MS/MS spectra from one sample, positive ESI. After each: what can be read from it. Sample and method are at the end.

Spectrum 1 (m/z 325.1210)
279.113 / 172
246.135 / 59
193.096 / 410
175.057 / 74 C11H11S+
174.059 / 451 C7H12NO2S+ (piece *CC1NC(C(=O)O)C(C)(C)S1)
151.087 / 89 C8H11N2O+
146.064 / 92 C6H12NOS+
129.054 / 83 C6H9O3+
128.054 / 999 C6H10NS+
128.029 / 79
113.029 / 87
107.050 / 352 C7H7O+ (piece *COc1ccccc1)
100.041 / 95
86.008 / 67
-> Likely CC1(C)SC(CNC(=O)COc2ccccc2)NC1C(=O)O (C15H20N2O4S, [M+H]+). Class: Carboxylic acids and derivatives. Estimated probability 0.73. Observed at 3.6 min.
Ranked candidates for C15H20N2O4S [M+H]+: CC1(C)SC(CNC(=O)COc2ccccc2)NC1C(=O)O, p=0.73; other, p=0.27

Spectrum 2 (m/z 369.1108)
325.120 / 80
279.114 / 249
229.066 / 107
193.097 / 414 C10H13N2O2+
174.058 / 479 C7H12NO2S+
160.043 / 999 C6H10NO2S+
146.061 / 83 C9H8NO+
137.036 / 97
136.075 / 79 C8H10NO+
128.053 / 918 C6H10NS+
114.037 / 531 C5H8NS+
107.049 / 231 C7H7O+
100.040 / 131 C4H6NO2+
87.027 / 103 C4H7S+
-> [M+H]+ of C16H20N2O6S; best candidate, uncertain: Penicilloic V Acid, CC1(C)SC(C(NC(=O)COc2ccccc2)C(=O)O)NC1C(=O)O. Class: Carboxylic acids and derivatives. Estimated probability 0.66. Observed at 3.6 min.
Ranked candidates for C16H20N2O6S [M+H]+: Penicilloic V Acid, CC1(C)SC(C(NC(=O)COc2ccccc2)C(=O)O)NC1C(=O)O, p=0.66; other, p=0.34

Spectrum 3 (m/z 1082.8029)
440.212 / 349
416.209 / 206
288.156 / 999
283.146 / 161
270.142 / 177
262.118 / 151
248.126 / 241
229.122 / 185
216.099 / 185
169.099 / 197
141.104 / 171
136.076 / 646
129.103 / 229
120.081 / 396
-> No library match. No formula scored well. Fragments with one fitting formula: 136.076 C8H10NO+, 120.081 C8H10N+. Commonly read as 136.076 (tyrosine immonium), 120.081 (phenylalanine immonium), though other structures fit. Observed at 5.7 min.

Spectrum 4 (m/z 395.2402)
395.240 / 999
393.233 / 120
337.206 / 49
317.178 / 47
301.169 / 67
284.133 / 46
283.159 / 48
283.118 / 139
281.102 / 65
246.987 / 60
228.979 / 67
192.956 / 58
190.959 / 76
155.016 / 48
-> Ion formula C20H36NaO6+; adduct and structure open. Another ion of the same compound would help confirm this. Observed at 7.0 min.

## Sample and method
Organism or sample type: Homo sapiens
MS platform: maXis
Study design: Plasma from patients with Staphylococcus aureus infection was profiled by untargeted LC-MS/MS to find infection biomarkers.
Material: plasma
Dataset: S aureus infection biomarkers
Keywords: GNPS, Metabolomics, plasma, human
Accession: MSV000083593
